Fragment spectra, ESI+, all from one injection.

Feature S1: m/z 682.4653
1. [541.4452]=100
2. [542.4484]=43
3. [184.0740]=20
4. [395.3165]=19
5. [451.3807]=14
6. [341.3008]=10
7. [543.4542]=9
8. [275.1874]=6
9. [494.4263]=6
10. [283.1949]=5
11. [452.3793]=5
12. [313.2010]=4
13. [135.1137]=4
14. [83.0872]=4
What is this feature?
Best ion formula, uncertain: C34H69NO10P+. Retention time: 8.8 min.

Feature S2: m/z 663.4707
1. [272.1854]=100 [C14H26NO4+]
2. [152.1438]=34 [C10H18N+]
3. [254.1750]=33 [C14H24NO3+]
4. [392.2931]=19 [C20H43NO4P+]
5. [273.1899]=16
6. [522.4501]=12
7. [198.1484]=12 [C11H20NO2+]
8. [180.1388]=11 [C11H18NO+]
9. [307.3004]=11 [C21H39O+]
10. [352.1501]=10
11. [155.0116]=9 [C3H8O5P+]
12. [294.3156]=7 [C20H40N+]
13. [135.1171]=7 [C10H15+]
14. [255.1769]=7
What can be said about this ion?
Best ion formula, uncertain: C34H68N2O8P+. Retention time: 8.9 min.

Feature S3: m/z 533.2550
1. [533.2545]=100 [C33H33N4O3+ (precursor)]
2. [515.2446]=90 [C33H31N4O2+ (loss of H2O)]
3. [516.2473]=34
4. [505.2585]=9
5. [500.2215]=7
6. [517.2504]=6
7. [518.2323]=4
8. [501.2237]=4
9. [487.2503]=3
10. [519.2347]=2
11. [489.2636]=2
12. [506.2620]=2
13. [477.2594]=2
Identity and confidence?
Best ion formula, uncertain: C33H33N4O3+. Retention time: 8.9 min.

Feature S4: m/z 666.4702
1. [275.1853]=100 [C14H27O5+]
2. [185.1173]=22 [C10H17O3+]
3. [523.4366]=21 [C32H59O5+]
4. [276.1893]=18
5. [129.0547]=18 [C6H9O3+]
6. [392.2925]=16 [C20H43NO4P+]
7. [307.3005]=14 [C21H39O+]
8. [228.1718]=13
9. [525.4501]=12
10. [294.3160]=11 [C20H40N+]
11. [257.1762]=8 [C14H25O4+]
12. [524.4394]=8
13. [155.0103]=6 [C3H8O5P+]
14. [143.0710]=5 [C7H11O3+]
What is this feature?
Best ion formula, uncertain: C34H69NO9P+. Retention time: 9.0 min.

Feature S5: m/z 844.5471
1. [184.0734]=100
2. [659.4656]=11 [C36H68O8P+]
3. [828.5530]=10
4. [842.5325]=10
5. [783.4568]=9
6. [185.0768]=6
7. [660.4669]=5
8. [784.4600]=5
9. [829.5562]=4
10. [826.5396]=4
11. [844.5432]=2 [C48H79NO9P+ (precursor)]
12. [827.5444]=2
Which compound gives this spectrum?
Best ion formula, uncertain: C48H79NO9P+. Retention time: 9.0 min.

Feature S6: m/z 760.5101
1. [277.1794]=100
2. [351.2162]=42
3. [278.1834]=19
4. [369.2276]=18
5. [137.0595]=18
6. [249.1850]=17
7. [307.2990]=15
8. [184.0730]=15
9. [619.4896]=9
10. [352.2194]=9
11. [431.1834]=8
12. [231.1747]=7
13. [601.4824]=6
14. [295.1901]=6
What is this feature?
Best ion formula, uncertain: C40H75NO10P+. Retention time: 9.1 min.

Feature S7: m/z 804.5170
1. [645.4876]=100
2. [184.0735]=78
3. [646.4911]=54
4. [647.4941]=14
5. [337.2727]=10
6. [133.1008]=6 [C10H13+]
7. [263.2372]=5 [C18H31O+]
8. [643.4689]=5
9. [365.2468]=5 [C18H38O5P+]
10. [185.0771]=5
11. [131.0856]=5 [C10H11+]
12. [143.0861]=5 [C11H11+]
13. [199.1483]=5 [C15H19+]
14. [145.1011]=5 [C11H13+]
Best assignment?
Best ion formula, uncertain: C45H75NO9P+. Retention time: 9.1 min.

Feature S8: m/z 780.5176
1. [621.4876]=100
2. [184.0735]=52
3. [622.4913]=47
4. [623.4936]=12
5. [339.2892]=10 [C21H39O3+]
6. [313.2731]=7
7. [337.2726]=5
8. [199.1478]=4 [C15H19+]
9. [131.0860]=4 [C10H11+]
10. [145.1011]=4
11. [185.0771]=3
12. [133.1005]=3
13. [762.5082]=3
14. [365.2470]=3
Identity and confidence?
Probably PE 38:6;O, C43H74NO9P, as [M+H]+. Retention time: 9.4 min.

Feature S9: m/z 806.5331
1. [184.0734]=100
2. [647.5038]=92
3. [648.5069]=38
4. [649.5098]=11
5. [339.2903]=10 [C21H39O3+]
6. [352.2639]=4 [C24H34NO+]
7. [788.5314]=4
8. [265.2527]=4
9. [804.5530]=4
10. [185.0770]=3
11. [133.1005]=3
12. [199.1484]=3
13. [131.0858]=3
14. [790.5359]=3
Annotation?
Best ion formula, uncertain: C45H77NO9P+. Retention time: 9.5 min.

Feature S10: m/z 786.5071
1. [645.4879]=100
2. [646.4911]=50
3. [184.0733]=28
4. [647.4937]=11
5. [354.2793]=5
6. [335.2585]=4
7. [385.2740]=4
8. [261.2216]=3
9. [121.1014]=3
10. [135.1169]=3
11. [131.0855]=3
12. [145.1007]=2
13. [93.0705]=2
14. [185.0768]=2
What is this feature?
Composition C45H73NO8P+; not identified further. Retention time: 9.9 min.

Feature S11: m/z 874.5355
1. [184.0737]=100
2. [695.5034]=56
3. [691.4691]=34
4. [874.5364]=31 [C50H78NNaO8P+ (precursor)]
5. [815.4632]=25 [C47H69NaO8P+ (loss of C3H9N)]
6. [692.4744]=19
7. [146.9813]=18 [C2H5NaO4P+]
8. [816.4659]=14
9. [185.0769]=13
10. [856.5858]=8
11. [385.2753]=6 [C25H37O3+]
12. [870.5890]=6
13. [693.4788]=5
14. [186.0782]=4
What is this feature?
Composition C50H78NNaO8P+; not identified further. A better scan would help confirm this. Retention time: 10.0 min.

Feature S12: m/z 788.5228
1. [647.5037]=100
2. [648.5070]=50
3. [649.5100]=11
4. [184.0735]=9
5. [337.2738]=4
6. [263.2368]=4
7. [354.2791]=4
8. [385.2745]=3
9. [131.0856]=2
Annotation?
Composition C45H75NO8P+; not identified further. Retention time: 10.3 min.

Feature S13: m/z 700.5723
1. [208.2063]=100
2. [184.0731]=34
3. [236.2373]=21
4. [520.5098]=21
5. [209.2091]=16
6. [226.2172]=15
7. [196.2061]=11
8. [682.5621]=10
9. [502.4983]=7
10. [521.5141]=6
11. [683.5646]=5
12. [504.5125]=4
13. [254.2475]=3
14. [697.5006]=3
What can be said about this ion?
Precursor loses H2O to 682.5621, C6H12O6 to 520.5098. Retention time: 10.5 min.

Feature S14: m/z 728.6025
1. [208.2062]=100 [C14H26N+]
2. [548.5417]=20 [C36H70NO2+]
3. [226.2171]=13 [C14H28NO+]
4. [209.2099]=13
5. [710.5922]=11 [C42H80NO7+ (loss of H2O)]
6. [196.2069]=8 [C13H26N+]
7. [549.5422]=8
8. [530.5319]=8 [C36H68NO+]
9. [236.2371]=6 [C16H30N+]
10. [184.0742]=4
11. [711.5998]=4
12. [518.5305]=3
13. [532.5435]=3
14. [227.2206]=2
What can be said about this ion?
Probably HexCer 36:1;O2, C42H81NO8, as [M+H]+. Retention time: 11.1 min.

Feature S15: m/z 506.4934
1. [208.2070]=100 [C14H26N+]
2. [222.2217]=84 [C15H28N+]
3. [209.2099]=24
4. [226.2173]=21 [C14H28NO+]
5. [223.2235]=14
6. [196.2055]=14 [C13H26N+]
7. [240.2323]=12 [C15H30NO+]
8. [492.5494]=7
9. [210.2201]=6
10. [506.4909]=6 [C33H64NO2+ (precursor)]
11. [493.5575]=4
12. [227.2187]=4
13. [197.2117]=3
14. [236.2395]=2
Best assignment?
Probably Cer 33:1;O2, C33H65NO3, as [M+H-H2O]+. Retention time: 11.1 min.

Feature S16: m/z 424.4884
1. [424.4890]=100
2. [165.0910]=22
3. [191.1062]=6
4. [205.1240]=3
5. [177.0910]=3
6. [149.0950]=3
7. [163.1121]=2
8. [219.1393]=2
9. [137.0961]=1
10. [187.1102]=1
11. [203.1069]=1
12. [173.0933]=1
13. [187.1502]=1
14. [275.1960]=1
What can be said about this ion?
Fragments with one fitting formula: 163.1121 C11H15O+, 137.0961 C9H13O+. Retention time: 11.1 min.

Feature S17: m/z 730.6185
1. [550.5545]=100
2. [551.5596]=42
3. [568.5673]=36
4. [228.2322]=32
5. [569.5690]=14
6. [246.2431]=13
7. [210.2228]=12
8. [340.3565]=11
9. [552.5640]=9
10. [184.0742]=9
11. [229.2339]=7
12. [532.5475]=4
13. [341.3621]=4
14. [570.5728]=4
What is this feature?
Composition C42H84NO8+; not identified further. Retention time: 11.3 min.

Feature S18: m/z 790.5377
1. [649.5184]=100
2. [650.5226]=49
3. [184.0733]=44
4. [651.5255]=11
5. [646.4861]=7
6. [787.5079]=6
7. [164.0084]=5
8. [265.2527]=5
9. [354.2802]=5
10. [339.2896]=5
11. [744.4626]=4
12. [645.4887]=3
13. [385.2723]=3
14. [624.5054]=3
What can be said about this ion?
Composition C45H77NO8P+; not identified further. Retention time: 11.3 min.

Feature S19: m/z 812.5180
1. [184.0732]=100
2. [671.5017]=94 [C43H68NaO4+]
3. [812.5203]=84 [C45H76NNaO8P+ (precursor)]
4. [164.0085]=74 [C2H8NNaO4P+]
5. [769.4785]=51 [C43H71NaO8P+ (loss of C2H5N)]
6. [672.5046]=50
7. [770.4811]=35
8. [120.9677]=27
9. [649.5181]=27
10. [650.5195]=17
11. [673.5125]=13
12. [809.4859]=9
13. [631.4719]=8
14. [771.4839]=7
Annotation?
Best ion formula, uncertain: C45H76NNaO8P+. Retention time: 11.4 min.

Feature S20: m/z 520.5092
1. [236.2375]=100 [C16H30N+]
2. [208.2066]=40 [C14H26N+]
3. [254.2476]=17 [C16H32NO+]
4. [237.2410]=17
5. [224.2372]=13 [C15H30N+]
6. [209.2103]=7
7. [226.2179]=5 [C14H28NO+]
8. [196.2059]=4
9. [520.5110]=4 [C34H66NO2+ (precursor)]
10. [255.2502]=3
11. [225.2402]=2
What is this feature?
Tentatively the lipid Cer 34:1;O2 (C34H67NO3, [M+H-H2O]+). Retention time: 11.4 min.

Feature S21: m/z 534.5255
1. [250.2534]=100 [C17H32N+]
2. [251.2550]=18
3. [236.2373]=17 [C16H30N+]
4. [268.2644]=16 [C17H34NO+]
5. [238.2540]=11 [C16H32N+]
6. [534.5262]=4 [C35H68NO2+ (precursor)]
7. [254.2472]=4
8. [252.2590]=4
9. [237.2402]=3
10. [269.2625]=3
11. [222.2195]=3
12. [208.2048]=3
13. [284.2955]=2
14. [280.2718]=2
What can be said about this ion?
Tentatively the lipid Cer 35:1;O2 (C35H69NO3, [M+H-H2O]+). Retention time: 11.6 min.

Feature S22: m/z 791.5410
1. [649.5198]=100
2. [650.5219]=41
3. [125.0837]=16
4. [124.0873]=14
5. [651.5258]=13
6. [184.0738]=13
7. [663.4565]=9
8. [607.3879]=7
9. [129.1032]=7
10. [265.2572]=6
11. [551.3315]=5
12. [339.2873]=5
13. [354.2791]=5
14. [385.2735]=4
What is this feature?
Composition C45H77NO8P+; not identified further. What was isolated is the M+1 isotope of that ion. Retention time: 11.8 min.

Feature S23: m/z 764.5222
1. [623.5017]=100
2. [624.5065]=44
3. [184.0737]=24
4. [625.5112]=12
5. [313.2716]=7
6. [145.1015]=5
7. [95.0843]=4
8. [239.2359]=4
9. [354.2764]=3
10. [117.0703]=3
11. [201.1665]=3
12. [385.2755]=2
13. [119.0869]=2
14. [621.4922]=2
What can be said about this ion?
Composition C43H75NO8P+; not identified further. Retention time: 12.2 min.

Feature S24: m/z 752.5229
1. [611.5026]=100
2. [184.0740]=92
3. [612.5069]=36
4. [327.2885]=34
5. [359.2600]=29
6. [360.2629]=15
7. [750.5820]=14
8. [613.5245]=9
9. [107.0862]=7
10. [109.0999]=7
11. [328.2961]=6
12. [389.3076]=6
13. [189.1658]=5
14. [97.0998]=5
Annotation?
Composition C42H75NO8P+; not identified further. Retention time: 12.3 min.

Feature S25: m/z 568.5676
1. [550.5565]=100 [C36H72NO2+ (loss of H2O)]
2. [228.2320]=70 [C14H30NO+]
3. [551.5583]=46
4. [210.2218]=33 [C14H28N+]
5. [340.3575]=31 [C22H46NO+]
6. [246.2430]=16 [C14H32NO2+]
7. [229.2336]=12
8. [532.5452]=11 [C36H70NO+ (loss of 2 H2O)]
9. [256.2643]=11 [C16H34NO+]
10. [341.3618]=9
11. [552.5629]=9
12. [568.5688]=8 [C36H74NO3+ (precursor)]
13. [198.2228]=6 [C13H28N+]
14. [211.2263]=6
Identity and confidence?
Tentatively the lipid Cer 36:0;O2 (C36H73NO3, [M+H]+). Retention time: 12.5 min.

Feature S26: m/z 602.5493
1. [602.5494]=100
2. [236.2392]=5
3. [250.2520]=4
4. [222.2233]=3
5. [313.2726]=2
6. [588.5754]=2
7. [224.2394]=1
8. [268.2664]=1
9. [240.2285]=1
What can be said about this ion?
Best ion formula, uncertain: C37H73NNaO3+. A better scan would help confirm this. Retention time: 12.6 min.

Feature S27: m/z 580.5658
1. [208.2063]=100 [C14H26N+]
2. [236.2377]=41 [C16H30N+]
3. [222.2216]=37 [C15H28N+]
4. [250.2535]=25 [C17H32N+]
5. [226.2169]=18 [C14H28NO+]
6. [209.2095]=17
7. [196.2068]=13 [C13H26N+]
8. [562.5576]=11 [C37H72NO2+ (loss of H2O)]
9. [240.2332]=7 [C15H30NO+]
10. [237.2406]=7
11. [254.2487]=7 [C16H32NO+]
12. [223.2250]=6
13. [210.2200]=5
14. [268.2654]=5
Which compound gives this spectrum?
Probably Cer 37:1;O2, C37H73NO3, as [M+H]+. Retention time: 12.6 min.

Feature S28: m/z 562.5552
1. [208.2060]=100 [C14H26N+]
2. [222.2215]=23 [C15H28N+]
3. [209.2095]=19
4. [236.2375]=17 [C16H30N+]
5. [226.2151]=14
6. [250.2533]=13 [C17H32N+]
7. [237.2413]=8
8. [196.2055]=8
9. [254.2497]=5
10. [210.2190]=5
11. [240.2367]=5
12. [562.5511]=4 [C37H72NO2+ (precursor)]
13. [268.2637]=4
14. [264.2686]=4
Annotation?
Tentatively the lipid Cer 37:1;O2 (C37H73NO3, [M+H-H2O]+). Retention time: 12.6 min.

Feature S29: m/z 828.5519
1. [184.0735]=100
2. [645.4855]=16
3. [828.5527]=15 [C46H80NNaO8P+ (precursor)]
4. [769.4785]=11 [C43H71NaO8P+ (loss of C3H9N)]
5. [146.9821]=10 [C2H5NaO4P+]
6. [646.4892]=6
7. [770.4832]=5
8. [185.0769]=5
9. [623.5037]=3
10. [647.4959]=2
What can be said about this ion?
Best ion formula, uncertain: C46H80NNaO8P+. Retention time: 13.2 min.

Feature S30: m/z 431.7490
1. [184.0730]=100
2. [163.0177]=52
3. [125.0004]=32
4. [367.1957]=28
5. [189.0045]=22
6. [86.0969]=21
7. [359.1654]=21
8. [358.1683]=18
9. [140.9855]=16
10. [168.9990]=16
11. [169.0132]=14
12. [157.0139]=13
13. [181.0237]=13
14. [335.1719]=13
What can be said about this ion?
Fragments with one fitting formula: 157.0139 C6H5O5+, 86.0969 C5H12N+. Retention time: 13.2 min.

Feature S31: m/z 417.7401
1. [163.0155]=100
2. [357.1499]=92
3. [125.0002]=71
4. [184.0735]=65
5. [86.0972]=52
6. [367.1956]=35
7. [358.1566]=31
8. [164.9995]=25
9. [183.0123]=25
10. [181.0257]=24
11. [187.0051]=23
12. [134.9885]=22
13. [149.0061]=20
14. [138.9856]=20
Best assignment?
Not annotated. Retention time: 13.3 min.

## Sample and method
Source given for the study: food metagenome
Mass spectrometer: maXis
Study design: Global FoodOmics survey of thousands of food and beverage samples, ethanol-extracted and profiled by untargeted LC-MS/MS. It includes a cider fermentation time series of apple juice and skin sampled over fermentation days across orchards and apple varieties.
Material: food
Method: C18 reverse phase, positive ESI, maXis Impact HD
Extract: ethanol-water
Title: GFOP - Food - Plate1-26;28
